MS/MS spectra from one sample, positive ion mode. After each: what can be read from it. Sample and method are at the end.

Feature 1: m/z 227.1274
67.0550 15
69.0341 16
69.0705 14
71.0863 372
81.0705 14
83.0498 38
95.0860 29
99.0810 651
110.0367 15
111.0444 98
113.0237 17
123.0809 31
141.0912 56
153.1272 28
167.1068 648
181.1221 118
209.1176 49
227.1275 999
Low-mass fragments fit 141.0912 C8H13O2+, 111.0444 C6H7O2+, 99.0810 C6H11O+, 83.0498 C5H7O+. It comes off at 3.0 min.

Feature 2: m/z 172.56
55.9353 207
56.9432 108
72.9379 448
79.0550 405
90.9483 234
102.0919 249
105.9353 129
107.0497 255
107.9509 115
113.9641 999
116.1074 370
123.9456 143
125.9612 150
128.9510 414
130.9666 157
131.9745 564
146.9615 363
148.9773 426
Reads as inorganic or metal-containing ion. It comes off at 3.4 min.

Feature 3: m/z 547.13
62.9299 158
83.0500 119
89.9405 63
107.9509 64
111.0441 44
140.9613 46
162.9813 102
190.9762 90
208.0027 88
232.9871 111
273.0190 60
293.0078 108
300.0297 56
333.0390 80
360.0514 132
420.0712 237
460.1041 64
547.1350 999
Low-mass fragments fit 111.0441 C6H7O2+. It comes off at 3.0 min.

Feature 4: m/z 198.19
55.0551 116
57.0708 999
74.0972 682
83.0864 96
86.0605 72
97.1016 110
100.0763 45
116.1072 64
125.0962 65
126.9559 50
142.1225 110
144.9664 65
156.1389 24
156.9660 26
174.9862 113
Not annotated. It comes off at 3.6 min.

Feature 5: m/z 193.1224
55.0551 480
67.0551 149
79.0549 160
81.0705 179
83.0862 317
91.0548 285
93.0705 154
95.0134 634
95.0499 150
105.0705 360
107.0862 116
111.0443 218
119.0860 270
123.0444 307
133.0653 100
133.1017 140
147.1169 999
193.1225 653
Low-mass fragments fit 147.1169 C11H15+, 133.1017 C10H13+, 123.0444 C7H7O2+, 119.0860 C9H11+, 111.0443 C6H7O2+, 105.0705 C8H9+, 95.0134 C5H3O2+, 93.0705 C7H9+, 91.0548 C7H7+, 81.0705 C6H9+. It comes off at 3.1 min.

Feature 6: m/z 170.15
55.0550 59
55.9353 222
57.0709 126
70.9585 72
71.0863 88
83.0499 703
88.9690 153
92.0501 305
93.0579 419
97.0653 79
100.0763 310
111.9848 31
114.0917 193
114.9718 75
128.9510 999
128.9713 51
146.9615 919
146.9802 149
Unassigned. It comes off at 3.2 min.

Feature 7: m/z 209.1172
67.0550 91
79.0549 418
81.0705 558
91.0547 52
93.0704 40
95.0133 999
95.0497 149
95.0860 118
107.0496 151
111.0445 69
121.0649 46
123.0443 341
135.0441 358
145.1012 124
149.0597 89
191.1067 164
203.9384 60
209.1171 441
Low-mass fragments fit 145.1012 C11H13+, 123.0443 C7H7O2+, 111.0445 C6H7O2+, 107.0496 C7H7O+, 95.0860 C7H11+, 95.0497 C6H7O+, 95.0133 C5H3O2+, 91.0547 C7H7+. It comes off at 2.6 min.

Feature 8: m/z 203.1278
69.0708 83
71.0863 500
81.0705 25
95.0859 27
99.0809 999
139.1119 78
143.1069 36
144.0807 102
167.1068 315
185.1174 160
Low-mass fragments fit 144.0807 C10H10N+, 139.1119 C9H15O+, 99.0809 C6H11O+. It comes off at 2.6 min.

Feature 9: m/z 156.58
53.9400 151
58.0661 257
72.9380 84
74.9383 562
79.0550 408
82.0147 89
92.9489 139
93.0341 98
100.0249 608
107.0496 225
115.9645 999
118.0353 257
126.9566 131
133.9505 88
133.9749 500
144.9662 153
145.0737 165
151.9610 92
No annotation. It comes off at 3.5 min.

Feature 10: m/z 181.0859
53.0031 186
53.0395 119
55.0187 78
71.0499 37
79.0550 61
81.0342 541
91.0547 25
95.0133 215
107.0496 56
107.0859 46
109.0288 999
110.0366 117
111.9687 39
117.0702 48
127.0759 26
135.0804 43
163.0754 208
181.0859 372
Low-mass fragments fit 109.0288 C6H5O2+, 107.0496 C7H7O+, 95.0133 C5H3O2+. It comes off at 2.7 min.

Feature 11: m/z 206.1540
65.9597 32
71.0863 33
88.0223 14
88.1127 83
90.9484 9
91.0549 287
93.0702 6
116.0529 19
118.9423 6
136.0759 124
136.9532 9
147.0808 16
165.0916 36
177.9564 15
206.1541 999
Low-mass fragments fit 136.0759 C8H10NO+, 91.0549 C7H7+. It comes off at 3.3 min.

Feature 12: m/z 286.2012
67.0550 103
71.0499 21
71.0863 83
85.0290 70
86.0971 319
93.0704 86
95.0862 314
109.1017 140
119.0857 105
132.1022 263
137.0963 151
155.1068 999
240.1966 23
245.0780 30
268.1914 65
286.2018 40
Low-mass fragments fit 155.1068 C9H15O2+, 137.0963 C9H13O+, 132.1022 C6H14NO2+, 109.1017 C8H13+, 93.0704 C7H9+, 85.0290 C4H5O2+. It comes off at 3.5 min.

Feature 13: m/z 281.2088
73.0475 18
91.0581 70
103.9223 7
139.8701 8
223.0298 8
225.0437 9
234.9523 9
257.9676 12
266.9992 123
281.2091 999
Reads as siloxane background ion. It comes off at 3.2 min.

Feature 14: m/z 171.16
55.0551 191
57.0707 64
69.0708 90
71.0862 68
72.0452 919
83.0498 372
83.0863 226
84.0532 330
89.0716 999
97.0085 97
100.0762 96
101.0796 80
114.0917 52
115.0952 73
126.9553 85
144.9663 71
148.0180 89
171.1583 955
No confident match or formula. It comes off at 3.1 min.

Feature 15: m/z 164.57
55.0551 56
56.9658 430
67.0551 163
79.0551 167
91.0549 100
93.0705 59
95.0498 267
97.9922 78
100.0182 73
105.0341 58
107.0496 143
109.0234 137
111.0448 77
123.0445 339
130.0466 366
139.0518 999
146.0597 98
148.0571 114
Not annotated. It comes off at 3.4 min.

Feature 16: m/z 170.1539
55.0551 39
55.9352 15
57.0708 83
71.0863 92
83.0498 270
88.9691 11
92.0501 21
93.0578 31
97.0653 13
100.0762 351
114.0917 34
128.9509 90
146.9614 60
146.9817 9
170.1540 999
Low-mass fragments fit 114.0917 C6H12NO+, 100.0762 C5H10NO+. It comes off at 3.0 min.

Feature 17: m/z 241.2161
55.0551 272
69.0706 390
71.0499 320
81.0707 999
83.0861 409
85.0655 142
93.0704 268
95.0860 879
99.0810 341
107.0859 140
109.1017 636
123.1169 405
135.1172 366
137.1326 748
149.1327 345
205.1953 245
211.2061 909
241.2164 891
Low-mass fragments fit 137.1326 C10H17+, 123.1169 C9H15+, 109.1017 C8H13+, 99.0810 C6H11O+, 95.0860 C7H11+, 83.0861 C6H11+. It comes off at 3.2 min.

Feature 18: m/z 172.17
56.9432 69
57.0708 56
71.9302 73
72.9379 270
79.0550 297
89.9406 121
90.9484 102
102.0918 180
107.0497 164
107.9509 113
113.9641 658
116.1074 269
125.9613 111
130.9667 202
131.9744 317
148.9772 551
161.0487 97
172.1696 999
Low-mass fragments fit 116.1074 C6H14NO+, 102.0918 C5H12NO+. It comes off at 3.4 min.

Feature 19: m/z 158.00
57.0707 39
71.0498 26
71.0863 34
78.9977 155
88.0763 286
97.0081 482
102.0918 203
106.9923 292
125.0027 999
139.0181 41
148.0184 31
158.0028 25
Not annotated. It comes off at 2.8 min.

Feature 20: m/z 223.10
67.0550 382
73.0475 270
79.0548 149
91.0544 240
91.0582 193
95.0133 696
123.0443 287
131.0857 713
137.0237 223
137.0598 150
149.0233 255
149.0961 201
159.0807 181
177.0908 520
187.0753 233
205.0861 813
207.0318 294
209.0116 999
Low-mass fragments fit 131.0857 C10H11+, 91.0544 C7H7+, 79.0548 C6H7+. It comes off at 2.6 min.

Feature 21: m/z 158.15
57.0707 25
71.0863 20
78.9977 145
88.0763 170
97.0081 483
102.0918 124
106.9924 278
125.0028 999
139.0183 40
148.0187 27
Unassigned. It comes off at 2.9 min.

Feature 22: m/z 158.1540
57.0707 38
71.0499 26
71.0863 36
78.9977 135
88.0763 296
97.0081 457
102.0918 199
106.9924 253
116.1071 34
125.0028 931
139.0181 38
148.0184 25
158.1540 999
Low-mass fragments fit 102.0918 C5H12NO+, 88.0763 C4H10NO+. It comes off at 2.8 min.

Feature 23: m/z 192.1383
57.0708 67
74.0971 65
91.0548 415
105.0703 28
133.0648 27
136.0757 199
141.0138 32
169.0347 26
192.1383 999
Low-mass fragments fit 136.0757 C8H10NO+, 133.0648 C9H9O+, 105.0703 C8H9+, 91.0548 C7H7+. It comes off at 2.9 min.

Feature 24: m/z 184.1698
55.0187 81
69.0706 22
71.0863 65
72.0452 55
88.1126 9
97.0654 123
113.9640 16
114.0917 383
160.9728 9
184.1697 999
Low-mass fragments fit 114.0917 C6H12NO+, 97.0654 C6H9O+. It comes off at 3.4 min.

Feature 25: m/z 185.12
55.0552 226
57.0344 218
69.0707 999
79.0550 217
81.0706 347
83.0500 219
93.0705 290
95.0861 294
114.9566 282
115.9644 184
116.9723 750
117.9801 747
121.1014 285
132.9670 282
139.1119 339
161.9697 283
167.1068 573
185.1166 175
Unassigned. It comes off at 3.0 min.

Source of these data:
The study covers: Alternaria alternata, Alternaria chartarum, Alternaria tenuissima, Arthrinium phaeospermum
MS platform: Q Exactive Plus
Preparation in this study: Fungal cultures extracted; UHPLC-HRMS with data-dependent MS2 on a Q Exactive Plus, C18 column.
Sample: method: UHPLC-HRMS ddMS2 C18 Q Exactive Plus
Title: environmental fungi dataset 01
Accession: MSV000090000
